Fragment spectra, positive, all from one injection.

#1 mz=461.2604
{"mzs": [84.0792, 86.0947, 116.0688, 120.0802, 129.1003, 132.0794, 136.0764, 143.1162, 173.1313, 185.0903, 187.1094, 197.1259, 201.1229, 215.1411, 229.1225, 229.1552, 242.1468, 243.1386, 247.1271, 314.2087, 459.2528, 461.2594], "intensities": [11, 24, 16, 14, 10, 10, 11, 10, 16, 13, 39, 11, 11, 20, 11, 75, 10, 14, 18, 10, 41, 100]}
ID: Ion C20H37N4O8+, likely [M+H]+ of C20H36N4O8; structure open. A better scan would help confirm this. Observed at 125 s.
Peaks:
461.2594 C20H37N4O8+ (precursor)
247.1271 C10H19N2O5+
229.1552 C14H19N3+•
229.1225 C15H17O2+
215.1411 C15H19O+
201.1229 C9H17N2O3+
187.1094 C11H13N3+•
185.0903 C8H13N2O3+
173.1313 C13H17+
132.0794 C9H10N+
120.0802 C8H10N+

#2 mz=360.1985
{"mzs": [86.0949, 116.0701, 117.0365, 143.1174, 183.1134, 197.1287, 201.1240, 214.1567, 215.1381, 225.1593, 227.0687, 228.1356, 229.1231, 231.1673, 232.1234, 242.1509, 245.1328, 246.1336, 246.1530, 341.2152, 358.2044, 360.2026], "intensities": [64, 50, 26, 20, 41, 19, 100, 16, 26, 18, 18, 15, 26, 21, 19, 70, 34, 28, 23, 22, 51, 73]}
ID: By mass alone: 143.1174 C7H15N2O+, 116.0701 C5H10NO2+. No formula scored well. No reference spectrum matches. Observed at 133 s.

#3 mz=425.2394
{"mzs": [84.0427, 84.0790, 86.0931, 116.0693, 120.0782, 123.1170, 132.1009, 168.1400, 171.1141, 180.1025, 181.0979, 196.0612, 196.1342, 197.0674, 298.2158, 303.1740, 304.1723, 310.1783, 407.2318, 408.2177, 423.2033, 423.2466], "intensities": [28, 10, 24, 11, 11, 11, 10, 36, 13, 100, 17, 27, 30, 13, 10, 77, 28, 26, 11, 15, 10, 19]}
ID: By mass alone: 123.1170 C9H15+, 116.0693 C5H10NO2+. No formula scored well. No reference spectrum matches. Observed at 194 s.

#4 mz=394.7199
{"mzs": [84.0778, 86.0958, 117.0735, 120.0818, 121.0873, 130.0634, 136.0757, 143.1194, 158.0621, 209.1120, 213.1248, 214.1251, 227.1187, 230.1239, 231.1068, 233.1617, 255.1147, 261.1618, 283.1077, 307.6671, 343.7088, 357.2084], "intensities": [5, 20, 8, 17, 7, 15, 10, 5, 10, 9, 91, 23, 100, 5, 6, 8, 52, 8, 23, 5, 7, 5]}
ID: By mass alone: 136.0757 C8H10NO+, 86.0958 C5H12N+. No formula scored well. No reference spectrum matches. Observed at 211 s.

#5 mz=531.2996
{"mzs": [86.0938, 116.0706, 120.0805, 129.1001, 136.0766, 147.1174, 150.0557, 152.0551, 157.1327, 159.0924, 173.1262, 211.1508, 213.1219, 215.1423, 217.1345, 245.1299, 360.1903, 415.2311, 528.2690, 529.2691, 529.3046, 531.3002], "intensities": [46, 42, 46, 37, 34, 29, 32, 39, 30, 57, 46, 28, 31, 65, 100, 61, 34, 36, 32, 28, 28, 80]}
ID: By mass alone: 120.0805 C8H10N+, 116.0706 C5H10NO2+. No formula scored well. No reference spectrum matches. Observed at 221 s.

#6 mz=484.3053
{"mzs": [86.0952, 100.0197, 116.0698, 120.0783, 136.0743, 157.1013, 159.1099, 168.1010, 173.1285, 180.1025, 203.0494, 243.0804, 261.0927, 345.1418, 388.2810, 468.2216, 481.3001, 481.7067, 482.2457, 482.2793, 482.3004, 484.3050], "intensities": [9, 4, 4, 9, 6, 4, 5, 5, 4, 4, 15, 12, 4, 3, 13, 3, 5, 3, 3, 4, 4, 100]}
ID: By mass alone: 157.1013 C12H13+, 116.0698 C5H10NO2+, 86.0952 C5H12N+. No formula scored well. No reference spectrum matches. Observed at 227 s.

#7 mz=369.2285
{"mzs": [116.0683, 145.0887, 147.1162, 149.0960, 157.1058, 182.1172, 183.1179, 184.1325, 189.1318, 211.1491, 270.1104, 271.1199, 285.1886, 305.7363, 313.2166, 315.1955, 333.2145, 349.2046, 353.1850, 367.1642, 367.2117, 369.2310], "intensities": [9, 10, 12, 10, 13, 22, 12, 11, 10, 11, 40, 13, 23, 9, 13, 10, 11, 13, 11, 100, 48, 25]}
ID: Precursor loses 3 H2O to 315.1955. By mass alone: 149.0960 C10H13O+, 147.1162 C11H15+. No formula scored well. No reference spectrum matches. Observed at 229 s.

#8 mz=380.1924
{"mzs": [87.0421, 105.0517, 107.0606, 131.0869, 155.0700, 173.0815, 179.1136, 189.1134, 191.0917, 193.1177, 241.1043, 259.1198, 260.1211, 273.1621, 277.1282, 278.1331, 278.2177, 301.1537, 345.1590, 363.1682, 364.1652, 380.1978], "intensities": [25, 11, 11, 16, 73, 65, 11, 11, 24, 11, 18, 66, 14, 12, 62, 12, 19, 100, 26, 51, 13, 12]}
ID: By mass alone: 155.0700 C8H11O3+. No formula scored well. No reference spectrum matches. Observed at 234 s.

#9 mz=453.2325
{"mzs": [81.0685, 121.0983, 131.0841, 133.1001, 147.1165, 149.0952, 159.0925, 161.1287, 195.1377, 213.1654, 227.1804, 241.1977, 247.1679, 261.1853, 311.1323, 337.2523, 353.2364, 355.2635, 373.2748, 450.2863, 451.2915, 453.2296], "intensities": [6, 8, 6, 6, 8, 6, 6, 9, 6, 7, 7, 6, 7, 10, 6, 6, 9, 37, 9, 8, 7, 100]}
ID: Precursor loses SO3 to 373.2748. By mass alone: 147.1165 C11H15+, 133.1001 C10H13+, 131.0841 C10H11+. No formula scored well. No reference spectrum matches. Observed at 267 s.

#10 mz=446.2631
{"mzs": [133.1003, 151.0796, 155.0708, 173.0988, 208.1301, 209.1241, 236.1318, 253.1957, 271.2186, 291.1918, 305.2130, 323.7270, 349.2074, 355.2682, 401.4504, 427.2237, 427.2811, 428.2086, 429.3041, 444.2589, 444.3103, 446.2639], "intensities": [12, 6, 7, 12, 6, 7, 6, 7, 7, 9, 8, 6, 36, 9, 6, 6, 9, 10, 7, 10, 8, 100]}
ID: By mass alone: 133.1003 C10H13+. No formula scored well. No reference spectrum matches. Observed at 289 s.

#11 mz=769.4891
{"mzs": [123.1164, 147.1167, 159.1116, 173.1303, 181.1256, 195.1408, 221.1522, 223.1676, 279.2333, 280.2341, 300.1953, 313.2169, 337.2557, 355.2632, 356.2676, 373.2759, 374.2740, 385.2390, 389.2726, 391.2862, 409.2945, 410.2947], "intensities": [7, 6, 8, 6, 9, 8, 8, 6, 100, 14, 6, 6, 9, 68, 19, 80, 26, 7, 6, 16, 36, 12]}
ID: By mass alone: 147.1167 C11H15+, 123.1164 C9H15+. No formula scored well. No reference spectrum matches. Observed at 330 s.

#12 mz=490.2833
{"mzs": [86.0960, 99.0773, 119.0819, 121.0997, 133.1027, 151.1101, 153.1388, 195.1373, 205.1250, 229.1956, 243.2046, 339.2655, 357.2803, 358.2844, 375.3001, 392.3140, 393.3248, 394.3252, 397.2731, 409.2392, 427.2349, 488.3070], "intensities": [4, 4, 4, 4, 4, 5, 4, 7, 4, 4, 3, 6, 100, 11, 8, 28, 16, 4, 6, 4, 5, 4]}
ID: Best ion formula, uncertain: C24H44NO7S+. Observed at 333 s.
Peaks:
409.2392 C23H37O4S+ loss of CH7NO3
397.2731 C23H41O3S+ loss of CH3NO4
392.3140 C24H42NO3+ loss of H2O4S
357.2803 C21H41O2S+ loss of C3H3NO5
195.1373 C12H19O2+
151.1101 C10H15O+

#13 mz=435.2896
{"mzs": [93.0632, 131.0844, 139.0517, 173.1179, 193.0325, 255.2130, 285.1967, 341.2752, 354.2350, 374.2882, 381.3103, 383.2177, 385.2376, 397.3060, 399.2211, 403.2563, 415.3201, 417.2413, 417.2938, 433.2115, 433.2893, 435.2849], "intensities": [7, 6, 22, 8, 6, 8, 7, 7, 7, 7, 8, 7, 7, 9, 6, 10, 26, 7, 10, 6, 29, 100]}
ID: By mass alone: 131.0844 C10H11+. No formula scored well. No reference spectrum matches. Observed at 353 s.

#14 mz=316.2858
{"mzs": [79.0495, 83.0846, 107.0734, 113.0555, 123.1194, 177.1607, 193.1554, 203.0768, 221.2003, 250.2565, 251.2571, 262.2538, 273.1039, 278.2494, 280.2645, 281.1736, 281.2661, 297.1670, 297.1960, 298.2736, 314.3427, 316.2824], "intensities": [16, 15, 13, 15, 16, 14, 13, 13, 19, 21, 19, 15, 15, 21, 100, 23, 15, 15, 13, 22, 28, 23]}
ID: Best ion formula, uncertain: C18H38NO3+. Some main peaks are unassigned, so the spectrum may be mixed. Observed at 360 s.

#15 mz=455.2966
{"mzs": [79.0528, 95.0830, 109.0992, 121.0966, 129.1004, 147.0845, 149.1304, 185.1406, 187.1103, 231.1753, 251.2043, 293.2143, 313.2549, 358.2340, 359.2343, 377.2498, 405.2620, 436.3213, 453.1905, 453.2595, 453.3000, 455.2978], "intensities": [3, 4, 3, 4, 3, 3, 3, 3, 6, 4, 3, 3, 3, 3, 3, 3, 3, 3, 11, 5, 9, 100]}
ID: By mass alone: 121.0966 C4H13N2O2+. No formula scored well. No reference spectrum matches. Observed at 364 s.

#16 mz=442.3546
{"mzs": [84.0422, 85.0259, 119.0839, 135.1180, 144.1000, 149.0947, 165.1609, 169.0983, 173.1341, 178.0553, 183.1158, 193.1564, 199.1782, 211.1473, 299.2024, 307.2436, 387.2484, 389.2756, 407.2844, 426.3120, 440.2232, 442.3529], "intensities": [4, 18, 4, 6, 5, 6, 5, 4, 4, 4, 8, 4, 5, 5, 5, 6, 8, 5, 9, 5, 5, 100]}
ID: Best ion formula, uncertain: C25H48NO5+. A better scan would help confirm this. Observed at 367 s.

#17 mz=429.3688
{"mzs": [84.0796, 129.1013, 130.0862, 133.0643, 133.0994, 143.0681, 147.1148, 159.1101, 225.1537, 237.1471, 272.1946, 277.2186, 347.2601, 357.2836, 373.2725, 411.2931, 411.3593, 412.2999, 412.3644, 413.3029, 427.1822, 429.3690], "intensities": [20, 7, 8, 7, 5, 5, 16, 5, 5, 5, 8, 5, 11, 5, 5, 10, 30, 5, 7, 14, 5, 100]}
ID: Best ion formula, uncertain: C24H49N2O4+. A better scan would help confirm this. Observed at 367 s.

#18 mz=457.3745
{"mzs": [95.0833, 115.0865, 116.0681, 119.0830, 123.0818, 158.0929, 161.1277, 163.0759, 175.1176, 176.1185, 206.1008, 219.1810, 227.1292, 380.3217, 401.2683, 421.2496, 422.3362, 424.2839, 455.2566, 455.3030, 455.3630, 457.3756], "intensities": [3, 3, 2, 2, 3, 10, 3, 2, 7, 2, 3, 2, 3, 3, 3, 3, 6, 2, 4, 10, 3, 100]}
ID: Precursor loses H2O + NH3 to 422.3362. By mass alone: 115.0865 C5H11N2O+. No formula scored well. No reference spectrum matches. Observed at 372 s.

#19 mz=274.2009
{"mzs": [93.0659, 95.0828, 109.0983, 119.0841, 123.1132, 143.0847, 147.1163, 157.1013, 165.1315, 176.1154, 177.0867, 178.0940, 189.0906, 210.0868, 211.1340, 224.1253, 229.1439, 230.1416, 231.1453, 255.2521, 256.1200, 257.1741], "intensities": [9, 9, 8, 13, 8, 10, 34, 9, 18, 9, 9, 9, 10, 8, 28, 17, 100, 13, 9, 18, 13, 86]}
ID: Best ion formula, uncertain: C14H28NO4+. Observed at 373 s.

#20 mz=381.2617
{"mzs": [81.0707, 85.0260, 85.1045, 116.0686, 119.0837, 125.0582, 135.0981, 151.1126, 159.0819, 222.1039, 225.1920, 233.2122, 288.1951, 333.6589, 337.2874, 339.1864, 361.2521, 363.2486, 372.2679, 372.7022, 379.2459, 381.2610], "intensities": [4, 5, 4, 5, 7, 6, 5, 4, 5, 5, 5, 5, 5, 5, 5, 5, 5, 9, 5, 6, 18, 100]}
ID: Precursor loses H2O to 363.2486, HF to 361.2521. No formula scored well. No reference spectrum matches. Observed at 422 s.

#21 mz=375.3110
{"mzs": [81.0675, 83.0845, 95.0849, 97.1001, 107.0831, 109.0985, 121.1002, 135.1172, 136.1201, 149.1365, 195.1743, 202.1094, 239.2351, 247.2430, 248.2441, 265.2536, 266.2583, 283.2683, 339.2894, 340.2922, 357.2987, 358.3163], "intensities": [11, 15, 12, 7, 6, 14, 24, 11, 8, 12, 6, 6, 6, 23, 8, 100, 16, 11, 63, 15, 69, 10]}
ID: Best ion formula, uncertain: C21H43O5+. A better scan would help confirm this. Observed at 476 s.

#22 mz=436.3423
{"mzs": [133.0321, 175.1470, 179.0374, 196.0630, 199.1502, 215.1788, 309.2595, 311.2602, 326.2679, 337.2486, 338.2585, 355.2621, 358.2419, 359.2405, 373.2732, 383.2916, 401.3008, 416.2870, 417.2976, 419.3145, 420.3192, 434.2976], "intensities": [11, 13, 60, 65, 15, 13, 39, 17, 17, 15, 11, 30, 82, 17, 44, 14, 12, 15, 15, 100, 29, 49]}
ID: Ion C26H46NO4+, likely [M+NH4]+ of C26H42O4; structure open. Observed at 494 s.

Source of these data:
Species: Mus musculus
Acquired on: maXis
Antibiotics: none
Extract: ethanol-water (9:1)
Treatment: high-fat diet
Health: NASH, obesity, CD8KO
Method: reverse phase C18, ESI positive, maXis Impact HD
Genotype: Cd8a knockout
Time: 6 months
Strain: C57Bl/6
Material: feces
Data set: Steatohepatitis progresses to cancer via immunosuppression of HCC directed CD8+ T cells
